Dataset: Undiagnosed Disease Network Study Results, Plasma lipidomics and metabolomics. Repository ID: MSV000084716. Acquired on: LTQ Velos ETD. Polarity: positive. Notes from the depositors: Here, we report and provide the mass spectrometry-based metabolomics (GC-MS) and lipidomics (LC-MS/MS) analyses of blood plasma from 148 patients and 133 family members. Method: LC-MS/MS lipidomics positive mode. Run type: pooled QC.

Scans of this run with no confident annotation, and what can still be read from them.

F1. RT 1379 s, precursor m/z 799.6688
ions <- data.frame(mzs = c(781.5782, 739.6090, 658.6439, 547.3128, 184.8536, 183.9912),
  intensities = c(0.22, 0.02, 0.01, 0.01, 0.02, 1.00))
A weak lead: SM 41:2;O2, C46H91N2O6P, [M+H]+. A better scan would help confirm this. Estimated probability 0.67.
Fragment ions: m/z 183.9912 C7H5O4P+•

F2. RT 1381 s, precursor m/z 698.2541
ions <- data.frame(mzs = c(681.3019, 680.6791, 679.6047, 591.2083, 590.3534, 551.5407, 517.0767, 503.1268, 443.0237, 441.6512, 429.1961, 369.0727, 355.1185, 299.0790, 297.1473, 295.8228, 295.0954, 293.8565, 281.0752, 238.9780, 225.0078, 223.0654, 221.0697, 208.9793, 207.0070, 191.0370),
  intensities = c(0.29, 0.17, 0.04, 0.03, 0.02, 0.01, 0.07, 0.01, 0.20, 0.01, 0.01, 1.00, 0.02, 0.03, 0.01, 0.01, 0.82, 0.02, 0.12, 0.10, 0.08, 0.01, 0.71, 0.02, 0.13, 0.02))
Likely siloxane background ion. A better scan would help confirm this. Estimated probability 0.93.

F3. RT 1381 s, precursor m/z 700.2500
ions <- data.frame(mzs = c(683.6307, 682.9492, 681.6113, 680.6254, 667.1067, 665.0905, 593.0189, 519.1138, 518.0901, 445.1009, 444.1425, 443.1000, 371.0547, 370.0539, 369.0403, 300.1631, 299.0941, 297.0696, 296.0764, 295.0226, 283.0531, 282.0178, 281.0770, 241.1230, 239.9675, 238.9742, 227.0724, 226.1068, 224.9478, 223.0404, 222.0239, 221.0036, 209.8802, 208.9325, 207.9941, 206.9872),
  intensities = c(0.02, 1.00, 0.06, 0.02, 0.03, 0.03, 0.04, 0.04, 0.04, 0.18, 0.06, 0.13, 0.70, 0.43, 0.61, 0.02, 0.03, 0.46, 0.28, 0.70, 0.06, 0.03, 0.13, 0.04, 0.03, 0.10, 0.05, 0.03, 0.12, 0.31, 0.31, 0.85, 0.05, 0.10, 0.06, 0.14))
Likely siloxane background ion. A better scan would help confirm this. Estimated probability 0.93.

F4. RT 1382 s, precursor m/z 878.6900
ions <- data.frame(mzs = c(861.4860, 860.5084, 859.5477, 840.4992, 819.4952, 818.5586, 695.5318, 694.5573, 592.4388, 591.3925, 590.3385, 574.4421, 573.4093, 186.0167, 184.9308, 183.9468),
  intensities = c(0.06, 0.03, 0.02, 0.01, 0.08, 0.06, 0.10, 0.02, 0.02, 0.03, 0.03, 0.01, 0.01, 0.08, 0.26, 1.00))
Ion formula probably C52H95NO7P+. What was isolated is the M+2 isotope of that ion.

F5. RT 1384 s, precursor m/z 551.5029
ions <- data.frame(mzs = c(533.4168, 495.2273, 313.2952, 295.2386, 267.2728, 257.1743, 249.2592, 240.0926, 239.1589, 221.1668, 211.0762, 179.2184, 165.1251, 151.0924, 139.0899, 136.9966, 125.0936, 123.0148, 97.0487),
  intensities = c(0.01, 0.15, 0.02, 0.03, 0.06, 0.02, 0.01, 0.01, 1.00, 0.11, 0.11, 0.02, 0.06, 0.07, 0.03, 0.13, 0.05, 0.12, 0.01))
The ion is C35H67O4+. A better scan would help confirm this. Some main peaks are unassigned, so the spectrum may be mixed.

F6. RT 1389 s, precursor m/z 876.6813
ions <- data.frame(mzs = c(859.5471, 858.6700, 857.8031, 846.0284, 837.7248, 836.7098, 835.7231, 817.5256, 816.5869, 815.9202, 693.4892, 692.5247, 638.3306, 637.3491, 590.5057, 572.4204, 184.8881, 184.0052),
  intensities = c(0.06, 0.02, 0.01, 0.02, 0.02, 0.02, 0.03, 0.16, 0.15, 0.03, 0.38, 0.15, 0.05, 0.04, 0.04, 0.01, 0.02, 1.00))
Ion formula probably C52H95NO7P+. A better scan would help confirm this. Some main peaks are unassigned, so the spectrum may be mixed.

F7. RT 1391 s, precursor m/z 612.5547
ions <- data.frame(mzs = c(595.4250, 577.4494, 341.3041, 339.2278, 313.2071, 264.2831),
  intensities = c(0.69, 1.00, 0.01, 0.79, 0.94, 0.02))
The ion is C37H74NO5+. A better scan would help confirm this. Some main peaks are unassigned, so the spectrum may be mixed.

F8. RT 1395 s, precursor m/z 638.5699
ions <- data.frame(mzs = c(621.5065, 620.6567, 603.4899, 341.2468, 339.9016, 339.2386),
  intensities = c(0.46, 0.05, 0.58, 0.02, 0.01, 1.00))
Ion formula probably C39H76NO5+. A better scan would help confirm this. Some main peaks are unassigned, so the spectrum may be mixed.

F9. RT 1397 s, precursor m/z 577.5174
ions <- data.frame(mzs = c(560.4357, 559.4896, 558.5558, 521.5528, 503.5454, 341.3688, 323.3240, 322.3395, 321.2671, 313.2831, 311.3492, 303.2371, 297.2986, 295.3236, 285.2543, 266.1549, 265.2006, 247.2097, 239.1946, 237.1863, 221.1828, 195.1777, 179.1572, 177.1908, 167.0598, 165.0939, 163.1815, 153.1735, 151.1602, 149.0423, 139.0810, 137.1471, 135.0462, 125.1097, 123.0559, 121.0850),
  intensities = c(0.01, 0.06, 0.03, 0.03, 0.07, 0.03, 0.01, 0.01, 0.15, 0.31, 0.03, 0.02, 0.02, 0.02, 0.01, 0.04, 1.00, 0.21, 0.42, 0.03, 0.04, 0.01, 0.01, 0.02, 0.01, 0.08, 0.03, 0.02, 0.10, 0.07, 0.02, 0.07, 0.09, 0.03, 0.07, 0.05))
Ion formula probably C37H69O4+. A better scan would help confirm this. Some main peaks are unassigned, so the spectrum may be mixed.

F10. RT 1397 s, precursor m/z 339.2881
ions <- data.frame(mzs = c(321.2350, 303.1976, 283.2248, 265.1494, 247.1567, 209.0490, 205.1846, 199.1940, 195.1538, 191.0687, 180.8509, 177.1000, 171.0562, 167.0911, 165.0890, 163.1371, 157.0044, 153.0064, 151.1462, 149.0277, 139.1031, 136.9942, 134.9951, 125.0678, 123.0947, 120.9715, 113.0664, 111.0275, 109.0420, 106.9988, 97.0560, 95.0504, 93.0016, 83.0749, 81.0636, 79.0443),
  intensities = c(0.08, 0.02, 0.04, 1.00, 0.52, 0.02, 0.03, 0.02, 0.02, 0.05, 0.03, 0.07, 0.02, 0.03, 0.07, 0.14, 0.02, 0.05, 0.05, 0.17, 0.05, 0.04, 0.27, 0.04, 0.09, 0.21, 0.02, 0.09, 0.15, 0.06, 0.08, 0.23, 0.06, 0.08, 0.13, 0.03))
The ion is C21H39O3+. A better scan would help confirm this. Some main peaks are unassigned, so the spectrum may be mixed.

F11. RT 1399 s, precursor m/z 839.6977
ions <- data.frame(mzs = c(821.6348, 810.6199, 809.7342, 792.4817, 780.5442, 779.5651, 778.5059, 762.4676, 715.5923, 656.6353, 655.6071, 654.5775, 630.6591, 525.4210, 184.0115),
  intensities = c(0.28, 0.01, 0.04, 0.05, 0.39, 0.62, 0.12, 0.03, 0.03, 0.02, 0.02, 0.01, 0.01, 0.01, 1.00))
The ion is C49H96N2O6P+. A better scan would help confirm this. Some main peaks are unassigned, so the spectrum may be mixed.

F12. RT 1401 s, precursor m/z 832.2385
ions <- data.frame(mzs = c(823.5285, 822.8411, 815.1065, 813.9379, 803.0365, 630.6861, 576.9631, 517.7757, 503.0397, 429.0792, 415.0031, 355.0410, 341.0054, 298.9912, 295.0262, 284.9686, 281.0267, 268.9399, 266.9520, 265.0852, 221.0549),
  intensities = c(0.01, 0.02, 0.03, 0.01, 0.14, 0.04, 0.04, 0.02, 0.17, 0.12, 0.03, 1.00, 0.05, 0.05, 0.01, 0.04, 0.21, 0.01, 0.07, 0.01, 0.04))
Likely siloxane background ion. A better scan would help confirm this. Estimated probability 0.93.

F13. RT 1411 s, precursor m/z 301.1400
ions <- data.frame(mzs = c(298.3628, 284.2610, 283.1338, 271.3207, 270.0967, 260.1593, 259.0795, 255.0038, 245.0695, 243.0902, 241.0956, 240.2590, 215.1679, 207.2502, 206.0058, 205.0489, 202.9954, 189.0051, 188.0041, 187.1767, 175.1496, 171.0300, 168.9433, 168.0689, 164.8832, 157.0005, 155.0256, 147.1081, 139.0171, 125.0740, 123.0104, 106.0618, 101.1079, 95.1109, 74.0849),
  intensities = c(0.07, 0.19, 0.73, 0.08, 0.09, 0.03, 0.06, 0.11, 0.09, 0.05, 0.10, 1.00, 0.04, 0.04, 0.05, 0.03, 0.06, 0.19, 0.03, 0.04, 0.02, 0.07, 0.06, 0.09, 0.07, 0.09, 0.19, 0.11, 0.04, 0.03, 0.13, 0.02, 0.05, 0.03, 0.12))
The ion is C16H22NaO4+. This ion alone may not settle the call.

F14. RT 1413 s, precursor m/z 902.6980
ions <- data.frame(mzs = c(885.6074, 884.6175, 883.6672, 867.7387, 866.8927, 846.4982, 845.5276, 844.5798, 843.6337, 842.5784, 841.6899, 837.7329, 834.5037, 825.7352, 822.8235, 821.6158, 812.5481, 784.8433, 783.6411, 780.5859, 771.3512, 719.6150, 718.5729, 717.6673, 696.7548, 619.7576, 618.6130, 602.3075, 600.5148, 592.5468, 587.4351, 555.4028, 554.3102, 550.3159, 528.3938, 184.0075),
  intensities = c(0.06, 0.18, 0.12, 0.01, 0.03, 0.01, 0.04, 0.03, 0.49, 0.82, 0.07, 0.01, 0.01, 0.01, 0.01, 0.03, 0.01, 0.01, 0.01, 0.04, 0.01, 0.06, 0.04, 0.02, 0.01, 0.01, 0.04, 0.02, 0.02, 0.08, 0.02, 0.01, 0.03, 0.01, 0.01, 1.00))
Ion formula probably C54H97NO7P+. A better scan would help confirm this.

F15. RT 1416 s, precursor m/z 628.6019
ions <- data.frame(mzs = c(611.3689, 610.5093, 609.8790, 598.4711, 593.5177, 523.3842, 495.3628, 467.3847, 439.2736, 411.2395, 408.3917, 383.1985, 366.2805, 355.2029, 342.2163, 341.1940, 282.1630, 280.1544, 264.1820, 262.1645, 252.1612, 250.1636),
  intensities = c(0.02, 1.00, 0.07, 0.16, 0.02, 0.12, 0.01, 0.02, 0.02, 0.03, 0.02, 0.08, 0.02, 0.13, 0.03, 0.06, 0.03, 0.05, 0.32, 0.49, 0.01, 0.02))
The ion is C42H78NO2+. A better scan would help confirm this. Some main peaks are unassigned, so the spectrum may be mixed.

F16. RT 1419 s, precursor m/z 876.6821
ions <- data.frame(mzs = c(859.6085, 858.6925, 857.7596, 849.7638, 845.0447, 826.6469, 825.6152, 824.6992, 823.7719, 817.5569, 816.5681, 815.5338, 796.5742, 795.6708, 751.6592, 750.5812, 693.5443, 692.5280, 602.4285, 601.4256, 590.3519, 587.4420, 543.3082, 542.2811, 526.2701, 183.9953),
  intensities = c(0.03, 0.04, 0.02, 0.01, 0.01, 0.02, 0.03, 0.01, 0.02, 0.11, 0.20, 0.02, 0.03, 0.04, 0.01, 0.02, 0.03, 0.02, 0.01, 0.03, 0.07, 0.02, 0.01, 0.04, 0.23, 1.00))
Probably PC O-44:6, C52H94NO7P, as [M+H]+. A better scan would help confirm this. Estimated probability 0.71.
